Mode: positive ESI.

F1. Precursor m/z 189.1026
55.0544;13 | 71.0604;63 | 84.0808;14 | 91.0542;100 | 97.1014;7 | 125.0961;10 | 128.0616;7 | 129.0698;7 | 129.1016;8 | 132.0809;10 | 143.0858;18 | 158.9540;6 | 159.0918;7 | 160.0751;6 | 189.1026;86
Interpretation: Ion formula C11H13N2O+; adduct and structure open. This scan alone may not settle the call. (p = 0.90). RT 194 s.
Fragment ions: 189.1026: C11H13N2O+ (precursor); 160.0751: C10H10NO+ (loss of CH3N); 159.0918: C10H11N2+ (loss of CH2O); 132.0809: C9H10N+ (loss of C2H3NO); 129.0698: C10H9+ (loss of CH4N2O); 91.0542: C7H7+ (loss of C4H6N2O); 84.0808: C5H10N+; 71.0604: C3H7N2+; 55.0544: C4H7+

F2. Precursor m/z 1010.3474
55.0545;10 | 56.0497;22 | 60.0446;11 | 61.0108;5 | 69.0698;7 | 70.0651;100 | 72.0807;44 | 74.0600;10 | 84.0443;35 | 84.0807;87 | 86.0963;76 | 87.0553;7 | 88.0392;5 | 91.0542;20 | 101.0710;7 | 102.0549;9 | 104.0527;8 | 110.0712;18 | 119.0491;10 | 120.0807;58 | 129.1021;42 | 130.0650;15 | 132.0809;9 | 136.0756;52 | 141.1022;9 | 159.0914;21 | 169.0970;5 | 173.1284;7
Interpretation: Low-mass fragments fit 173.1284 C8H17N2O2+, 169.0970 C8H13N2O2+, 159.0914 C10H11N2+, 141.1022 C7H13N2O+, 136.0756 C8H10NO+, 132.0809 C9H10N+, 130.0650 C9H8N+, 129.1021 C6H13N2O+, 120.0807 C8H10N+, 110.0712 C5H8N3+, 102.0549 C4H8NO2+, 101.0710 C4H9N2O+, 91.0542 C7H7+, 88.0392 C3H6NO2+, 87.0553 C3H7N2O+, 86.0963 C5H12N+, 84.0807 C5H10N+, 84.0443 C4H6NO+, 74.0600 C3H8NO+, 72.0807 C4H10N+, 70.0651 C4H8N+, 69.0698 C5H9+, 60.0446 C2H6NO+, 56.0497 C3H6N+, 55.0545 C4H7+. RT 296 s.

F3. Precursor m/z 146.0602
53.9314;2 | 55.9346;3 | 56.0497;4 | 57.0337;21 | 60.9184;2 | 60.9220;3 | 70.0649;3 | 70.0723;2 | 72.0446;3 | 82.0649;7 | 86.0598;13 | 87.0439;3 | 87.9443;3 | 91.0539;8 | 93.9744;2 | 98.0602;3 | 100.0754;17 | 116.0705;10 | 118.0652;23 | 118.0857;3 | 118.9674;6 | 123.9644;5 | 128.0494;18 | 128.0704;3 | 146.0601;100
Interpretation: Ion formula C9H8NO+; adduct and structure open. RT 139 s.

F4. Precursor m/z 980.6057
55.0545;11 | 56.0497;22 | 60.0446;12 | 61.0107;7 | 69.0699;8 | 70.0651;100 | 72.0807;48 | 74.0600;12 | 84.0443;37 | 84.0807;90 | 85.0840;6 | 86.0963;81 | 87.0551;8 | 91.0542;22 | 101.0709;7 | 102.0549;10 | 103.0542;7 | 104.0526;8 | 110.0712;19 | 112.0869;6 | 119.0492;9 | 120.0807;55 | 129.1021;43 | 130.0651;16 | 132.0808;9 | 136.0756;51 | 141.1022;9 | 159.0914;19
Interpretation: Low-mass fragments fit 159.0914 C10H11N2+, 141.1022 C7H13N2O+, 136.0756 C8H10NO+, 132.0808 C9H10N+, 130.0651 C9H8N+, 129.1021 C6H13N2O+, 120.0807 C8H10N+, 112.0869 C5H10N3+, 110.0712 C5H8N3+, 103.0542 C8H7+, 102.0549 C4H8NO2+, 101.0709 C4H9N2O+, 91.0542 C7H7+, 87.0551 C3H7N2O+, 86.0963 C5H12N+, 84.0807 C5H10N+, 84.0443 C4H6NO+, 74.0600 C3H8NO+, 72.0807 C4H10N+, 70.0651 C4H8N+, 69.0699 C5H9+, 60.0446 C2H6NO+, 56.0497 C3H6N+, 55.0545 C4H7+. RT 295 s.

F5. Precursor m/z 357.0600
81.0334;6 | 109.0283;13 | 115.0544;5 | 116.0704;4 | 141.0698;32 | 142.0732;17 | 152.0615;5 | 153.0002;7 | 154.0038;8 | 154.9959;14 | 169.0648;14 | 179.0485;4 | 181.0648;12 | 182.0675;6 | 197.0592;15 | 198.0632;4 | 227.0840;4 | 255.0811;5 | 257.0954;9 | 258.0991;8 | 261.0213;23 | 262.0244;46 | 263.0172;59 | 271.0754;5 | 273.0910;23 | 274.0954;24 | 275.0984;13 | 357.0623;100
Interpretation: Probably not a sample metabolite as such: calcium adduct ion, CaC13H16N3O5Na+. (p = 0.52). RT 274 s.

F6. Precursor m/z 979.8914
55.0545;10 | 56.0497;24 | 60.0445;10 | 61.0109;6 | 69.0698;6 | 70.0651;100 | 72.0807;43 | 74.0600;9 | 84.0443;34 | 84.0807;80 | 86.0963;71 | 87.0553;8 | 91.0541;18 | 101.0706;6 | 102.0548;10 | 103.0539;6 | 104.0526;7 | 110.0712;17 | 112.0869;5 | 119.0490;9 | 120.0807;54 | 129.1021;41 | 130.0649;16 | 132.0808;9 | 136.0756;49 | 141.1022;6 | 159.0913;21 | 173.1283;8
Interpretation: Low-mass fragments fit 173.1283 C8H17N2O2+, 159.0913 C10H11N2+, 141.1022 C7H13N2O+, 136.0756 C8H10NO+, 132.0808 C9H10N+, 130.0649 C9H8N+, 129.1021 C6H13N2O+, 120.0807 C8H10N+, 112.0869 C5H10N3+, 110.0712 C5H8N3+, 103.0539 C8H7+, 102.0548 C4H8NO2+, 101.0706 C4H9N2O+, 91.0541 C7H7+, 87.0553 C3H7N2O+, 86.0963 C5H12N+, 84.0807 C5H10N+, 84.0443 C4H6NO+, 74.0600 C3H8NO+, 72.0807 C4H10N+, 70.0651 C4H8N+, 69.0698 C5H9+, 60.0445 C2H6NO+, 56.0497 C3H6N+, 55.0545 C4H7+. RT 294 s.

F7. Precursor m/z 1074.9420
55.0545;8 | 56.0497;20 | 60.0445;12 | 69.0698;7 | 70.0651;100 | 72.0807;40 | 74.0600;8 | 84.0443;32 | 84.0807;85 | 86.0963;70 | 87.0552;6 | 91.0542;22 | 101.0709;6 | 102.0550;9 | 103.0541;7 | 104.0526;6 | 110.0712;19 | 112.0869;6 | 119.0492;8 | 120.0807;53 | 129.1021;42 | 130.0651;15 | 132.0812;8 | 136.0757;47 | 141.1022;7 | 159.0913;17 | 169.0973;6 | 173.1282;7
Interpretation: Low-mass fragments fit 169.0973 C8H13N2O2+, 159.0913 C10H11N2+, 141.1022 C7H13N2O+, 136.0757 C8H10NO+, 132.0812 C9H10N+, 130.0651 C9H8N+, 129.1021 C6H13N2O+, 120.0807 C8H10N+, 112.0869 C5H10N3+, 110.0712 C5H8N3+, 103.0541 C8H7+, 102.0550 C4H8NO2+, 101.0709 C4H9N2O+, 91.0542 C7H7+, 87.0552 C3H7N2O+, 86.0963 C5H12N+, 84.0807 C5H10N+, 84.0443 C4H6NO+, 74.0600 C3H8NO+, 72.0807 C4H10N+, 70.0651 C4H8N+, 69.0698 C5H9+, 60.0445 C2H6NO+, 56.0497 C3H6N+, 55.0545 C4H7+. RT 296 s.

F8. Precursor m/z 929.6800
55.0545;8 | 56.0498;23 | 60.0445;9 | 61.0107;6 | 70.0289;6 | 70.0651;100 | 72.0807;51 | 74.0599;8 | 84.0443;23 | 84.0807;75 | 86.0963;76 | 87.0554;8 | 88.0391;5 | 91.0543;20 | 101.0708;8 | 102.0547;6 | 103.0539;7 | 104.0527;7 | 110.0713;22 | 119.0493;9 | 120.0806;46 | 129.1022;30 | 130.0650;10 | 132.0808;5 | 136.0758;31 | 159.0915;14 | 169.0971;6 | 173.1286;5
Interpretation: Low-mass fragments fit 173.1286 C8H17N2O2+, 169.0971 C8H13N2O2+, 159.0915 C10H11N2+, 136.0758 C8H10NO+, 132.0808 C9H10N+, 130.0650 C9H8N+, 129.1022 C6H13N2O+, 120.0806 C8H10N+, 110.0713 C5H8N3+, 103.0539 C8H7+, 102.0547 C4H8NO2+, 101.0708 C4H9N2O+, 91.0543 C7H7+, 87.0554 C3H7N2O+, 86.0963 C5H12N+, 84.0807 C5H10N+, 84.0443 C4H6NO+, 74.0599 C3H8NO+, 72.0807 C4H10N+, 70.0651 C4H8N+, 70.0289 C3H4NO+, 60.0445 C2H6NO+, 56.0498 C3H6N+, 55.0545 C4H7+. RT 294 s.

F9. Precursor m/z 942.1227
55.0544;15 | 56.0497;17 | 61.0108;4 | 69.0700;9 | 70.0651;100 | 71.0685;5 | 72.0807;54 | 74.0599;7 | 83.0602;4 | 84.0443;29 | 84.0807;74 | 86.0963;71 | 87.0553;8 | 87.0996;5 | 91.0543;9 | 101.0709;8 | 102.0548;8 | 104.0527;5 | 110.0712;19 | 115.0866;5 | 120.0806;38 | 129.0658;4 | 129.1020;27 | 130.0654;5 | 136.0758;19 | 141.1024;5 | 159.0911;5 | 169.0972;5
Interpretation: Low-mass fragments fit 159.0911 C10H11N2+, 136.0758 C8H10NO+, 120.0806 C8H10N+, 110.0712 C5H8N3+, 102.0548 C4H8NO2+, 101.0709 C4H9N2O+, 91.0543 C7H7+, 87.0553 C3H7N2O+, 86.0963 C5H12N+, 84.0807 C5H10N+, 84.0443 C4H6NO+, 74.0599 C3H8NO+, 72.0807 C4H10N+, 70.0651 C4H8N+, 69.0700 C5H9+, 56.0497 C3H6N+, 55.0544 C4H7+. RT 294 s.

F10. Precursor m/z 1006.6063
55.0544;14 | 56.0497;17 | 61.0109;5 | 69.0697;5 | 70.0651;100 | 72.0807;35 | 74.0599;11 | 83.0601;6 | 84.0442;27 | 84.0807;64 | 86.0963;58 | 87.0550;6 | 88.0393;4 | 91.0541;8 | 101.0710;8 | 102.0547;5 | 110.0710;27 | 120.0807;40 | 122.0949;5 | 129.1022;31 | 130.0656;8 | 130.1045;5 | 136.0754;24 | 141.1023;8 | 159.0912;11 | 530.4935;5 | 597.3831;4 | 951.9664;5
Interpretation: Low-mass fragments fit 159.0912 C10H11N2+, 141.1023 C7H13N2O+, 130.0656 C9H8N+, 129.1022 C6H13N2O+, 120.0807 C8H10N+, 110.0710 C5H8N3+, 102.0547 C4H8NO2+, 101.0710 C4H9N2O+, 91.0541 C7H7+, 87.0550 C3H7N2O+, 86.0963 C5H12N+, 84.0807 C5H10N+, 84.0442 C4H6NO+, 83.0601 C4H7N2+, 74.0599 C3H8NO+, 72.0807 C4H10N+, 70.0651 C4H8N+, 69.0697 C5H9+, 56.0497 C3H6N+, 55.0544 C4H7+. RT 296 s.

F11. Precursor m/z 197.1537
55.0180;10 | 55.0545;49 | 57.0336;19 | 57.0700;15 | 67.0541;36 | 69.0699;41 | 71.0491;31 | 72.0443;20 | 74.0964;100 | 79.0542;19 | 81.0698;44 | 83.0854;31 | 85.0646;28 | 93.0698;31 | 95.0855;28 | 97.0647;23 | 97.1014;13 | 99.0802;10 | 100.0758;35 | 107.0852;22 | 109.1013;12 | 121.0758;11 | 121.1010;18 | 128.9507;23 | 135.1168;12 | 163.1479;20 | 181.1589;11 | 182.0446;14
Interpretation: Ion formula C12H21O2+; adduct and structure open. (p = 0.99). RT 112 s.
Fragment ions: 135.1168: C10H15+ (loss of C2H6O2); 121.1010: C9H13+ (loss of C3H8O2); 109.1013: C8H13+ (loss of C4H8O2); 107.0852: C8H11+ (loss of C4H10O2); 99.0802: C6H11O+ (loss of C6H10O); 97.1014: C7H13+; 97.0647: C6H9O+; 95.0855: C7H11+; 93.0698: C7H9+; 85.0646: C5H9O+; 83.0854: C6H11+; 81.0698: C6H9+; 79.0542: C6H7+; 71.0491: C4H7O+; 69.0699: C5H9+; 67.0541: C5H7+; 57.0700: C4H9+; 57.0336: C3H5O+; 55.0545: C4H7+; 55.0180: C3H3O+

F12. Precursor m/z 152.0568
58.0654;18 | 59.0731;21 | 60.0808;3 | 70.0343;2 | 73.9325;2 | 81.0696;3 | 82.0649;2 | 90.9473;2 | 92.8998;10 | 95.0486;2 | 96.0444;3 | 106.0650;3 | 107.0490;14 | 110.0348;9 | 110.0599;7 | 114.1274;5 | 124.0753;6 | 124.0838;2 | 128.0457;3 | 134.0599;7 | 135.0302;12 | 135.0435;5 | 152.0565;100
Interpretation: Ion formula C5H6N5O+; adduct and structure open. RT 87 s.

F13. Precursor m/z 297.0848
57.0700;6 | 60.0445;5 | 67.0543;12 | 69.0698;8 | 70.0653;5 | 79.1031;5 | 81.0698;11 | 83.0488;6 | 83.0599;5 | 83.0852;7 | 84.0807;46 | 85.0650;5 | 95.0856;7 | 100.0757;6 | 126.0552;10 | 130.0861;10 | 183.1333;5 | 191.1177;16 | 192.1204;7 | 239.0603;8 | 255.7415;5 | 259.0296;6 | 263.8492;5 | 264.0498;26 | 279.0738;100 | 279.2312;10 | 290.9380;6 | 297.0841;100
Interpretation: Likely Flunixin, Cc1c(Nc2ncccc2C(=O)O)cccc1C(F)(F)F or a close isomer (C14H11F3N2O2, [M+H]+). Likely class: Benzene and substituted derivatives. This scan alone may not settle the call. (p = 0.85). RT 190 s.
Possible structures for C14H11F3N2O2 [M+H]+ (probability): Flunixin, Cc1c(Nc2ncccc2C(=O)O)cccc1C(F)(F)F (45%); something else (55%)
Fragment ions: 297.0841: C14H12F3N2O2+ (precursor); 279.0738: C14H10F3N2O+ (loss of H2O); 264.0498: C13H7F3N2O+•; 126.0552: C6H8NO2+; 100.0757: C5H10NO+; 95.0856: C7H11+; 85.0650: C5H9O+; 84.0807: C5H10N+; 83.0852: C6H11+; 83.0599: C4H7N2+; 83.0488: C5H7O+; 81.0698: C6H9+; 70.0653: C4H8N+; 69.0698: C5H9+; 67.0543: C5H7+; 60.0445: C2H6NO+; 57.0700: C4H9+

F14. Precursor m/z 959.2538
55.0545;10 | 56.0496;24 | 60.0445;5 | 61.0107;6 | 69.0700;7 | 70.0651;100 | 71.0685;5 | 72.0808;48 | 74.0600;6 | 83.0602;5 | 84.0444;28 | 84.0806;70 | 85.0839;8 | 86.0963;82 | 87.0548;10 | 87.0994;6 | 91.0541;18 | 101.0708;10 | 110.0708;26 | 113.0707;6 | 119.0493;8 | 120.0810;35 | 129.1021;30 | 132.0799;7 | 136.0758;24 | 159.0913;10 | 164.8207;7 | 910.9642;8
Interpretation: Low-mass fragments fit 159.0913 C10H11N2+, 136.0758 C8H10NO+, 132.0799 C9H10N+, 129.1021 C6H13N2O+, 120.0810 C8H10N+, 113.0707 C5H9N2O+, 110.0708 C5H8N3+, 101.0708 C4H9N2O+, 91.0541 C7H7+, 87.0548 C3H7N2O+, 86.0963 C5H12N+, 84.0806 C5H10N+, 84.0444 C4H6NO+, 83.0602 C4H7N2+, 74.0600 C3H8NO+, 72.0808 C4H10N+, 70.0651 C4H8N+, 69.0700 C5H9+, 60.0445 C2H6NO+, 56.0496 C3H6N+, 55.0545 C4H7+. RT 294 s.

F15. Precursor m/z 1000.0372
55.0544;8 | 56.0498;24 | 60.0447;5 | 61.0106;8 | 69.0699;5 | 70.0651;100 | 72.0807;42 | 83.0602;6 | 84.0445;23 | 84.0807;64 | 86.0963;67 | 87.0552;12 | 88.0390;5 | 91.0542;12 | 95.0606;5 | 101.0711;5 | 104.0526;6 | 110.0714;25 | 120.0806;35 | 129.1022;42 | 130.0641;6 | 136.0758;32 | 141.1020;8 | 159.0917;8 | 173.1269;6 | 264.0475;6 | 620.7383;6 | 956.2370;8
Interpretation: Low-mass fragments fit 159.0917 C10H11N2+, 136.0758 C8H10NO+, 129.1022 C6H13N2O+, 120.0806 C8H10N+, 101.0711 C4H9N2O+, 95.0606 C5H7N2+, 91.0542 C7H7+, 88.0390 C3H6NO2+, 87.0552 C3H7N2O+, 86.0963 C5H12N+, 84.0807 C5H10N+, 84.0445 C4H6NO+, 83.0602 C4H7N2+, 72.0807 C4H10N+, 70.0651 C4H8N+, 69.0699 C5H9+, 60.0447 C2H6NO+, 56.0498 C3H6N+, 55.0544 C4H7+. RT 295 s.

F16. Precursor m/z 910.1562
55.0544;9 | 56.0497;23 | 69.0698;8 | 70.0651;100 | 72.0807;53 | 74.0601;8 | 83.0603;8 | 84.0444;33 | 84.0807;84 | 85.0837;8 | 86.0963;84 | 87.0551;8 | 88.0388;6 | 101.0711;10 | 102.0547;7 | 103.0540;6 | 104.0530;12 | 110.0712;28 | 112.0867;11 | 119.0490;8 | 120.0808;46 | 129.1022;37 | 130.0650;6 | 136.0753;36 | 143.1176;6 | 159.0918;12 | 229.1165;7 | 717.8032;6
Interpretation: Low-mass fragments fit 159.0918 C10H11N2+, 130.0650 C9H8N+, 129.1022 C6H13N2O+, 120.0808 C8H10N+, 112.0867 C5H10N3+, 110.0712 C5H8N3+, 103.0540 C8H7+, 102.0547 C4H8NO2+, 101.0711 C4H9N2O+, 88.0388 C3H6NO2+, 87.0551 C3H7N2O+, 86.0963 C5H12N+, 84.0807 C5H10N+, 84.0444 C4H6NO+, 83.0603 C4H7N2+, 74.0601 C3H8NO+, 72.0807 C4H10N+, 70.0651 C4H8N+, 69.0698 C5H9+, 56.0497 C3H6N+, 55.0544 C4H7+. RT 294 s.

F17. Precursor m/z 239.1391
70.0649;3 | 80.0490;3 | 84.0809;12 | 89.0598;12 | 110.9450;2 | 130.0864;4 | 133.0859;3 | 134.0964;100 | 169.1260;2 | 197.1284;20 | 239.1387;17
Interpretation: Best ion formula, uncertain: C12H19N2O3+. Likely class: Carboxylic acids and derivatives. (p = 0.72). RT 251 s.
Possible structures for C12H18N2O3 [M+H]+ (probability): CC(=O)NC(CCCCn1cccc1)C(=O)O (in silico) (17%); something else (83%)
Fragment ions: 239.1387: C12H19N2O3+ (precursor); 197.1284: C10H17N2O2+ (loss of C2H2O); 134.0964: C9H12N+; 84.0809: C5H10N+

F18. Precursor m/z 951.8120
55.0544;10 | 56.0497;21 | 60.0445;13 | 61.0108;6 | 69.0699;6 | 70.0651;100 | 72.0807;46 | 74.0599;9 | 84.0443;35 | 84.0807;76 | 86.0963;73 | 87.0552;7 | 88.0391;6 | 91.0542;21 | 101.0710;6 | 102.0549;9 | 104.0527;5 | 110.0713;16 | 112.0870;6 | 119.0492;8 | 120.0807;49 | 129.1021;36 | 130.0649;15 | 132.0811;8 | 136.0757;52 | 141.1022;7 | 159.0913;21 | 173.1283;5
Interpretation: Low-mass fragments fit 173.1283 C8H17N2O2+, 159.0913 C10H11N2+, 141.1022 C7H13N2O+, 136.0757 C8H10NO+, 132.0811 C9H10N+, 130.0649 C9H8N+, 129.1021 C6H13N2O+, 120.0807 C8H10N+, 110.0713 C5H8N3+, 102.0549 C4H8NO2+, 101.0710 C4H9N2O+, 91.0542 C7H7+, 88.0391 C3H6NO2+, 87.0552 C3H7N2O+, 86.0963 C5H12N+, 84.0807 C5H10N+, 84.0443 C4H6NO+, 74.0599 C3H8NO+, 72.0807 C4H10N+, 70.0651 C4H8N+, 69.0699 C5H9+, 60.0445 C2H6NO+, 56.0497 C3H6N+, 55.0544 C4H7+. RT 295 s.

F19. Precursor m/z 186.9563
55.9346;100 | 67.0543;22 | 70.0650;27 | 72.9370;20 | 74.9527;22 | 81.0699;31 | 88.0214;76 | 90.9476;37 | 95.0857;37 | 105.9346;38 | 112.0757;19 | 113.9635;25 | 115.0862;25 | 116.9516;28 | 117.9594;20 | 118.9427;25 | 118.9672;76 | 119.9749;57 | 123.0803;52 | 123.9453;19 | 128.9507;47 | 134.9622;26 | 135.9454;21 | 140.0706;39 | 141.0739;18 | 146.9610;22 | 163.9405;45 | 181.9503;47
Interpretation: Reads as inorganic or metal-containing ion. (p = 0.80). RT 70 s.

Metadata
Source: Mus musculus
Mass spectrometer: Q Exactive
Run details: method: Q Exactive; material: feces; strain: C57BL/6J
Project: Hyperglycemic Gut Antibiotic Resilience
